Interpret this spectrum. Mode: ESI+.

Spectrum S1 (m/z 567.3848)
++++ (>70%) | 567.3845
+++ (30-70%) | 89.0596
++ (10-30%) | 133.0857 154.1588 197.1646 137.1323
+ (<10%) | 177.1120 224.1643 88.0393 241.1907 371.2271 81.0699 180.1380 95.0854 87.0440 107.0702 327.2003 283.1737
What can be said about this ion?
Small ions: 154.1588 C10H20N+, 137.1323 C10H17+, 133.0857 C6H13O3+, 95.0854 C7H11+, 89.0596 C4H9O2+, 88.0393 C3H6NO2+, 81.0699 C6H9+. Commonly read as 133.0857 (polyethylene glycol unit), 89.0596 (polyethylene glycol unit), though other structures fit. Ranked ion formulas (unconfirmed): C27H55N2O10+, score 0.31. Retention time: 150 s.

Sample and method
Organism: Homo sapiens
Acquired on: Q Exactive
Clinical group: no disease reported
Method: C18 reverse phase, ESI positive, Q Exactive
Material: tooth powder
Extract: methanol-water (1:1)
Dataset: phase2 1000 teeth
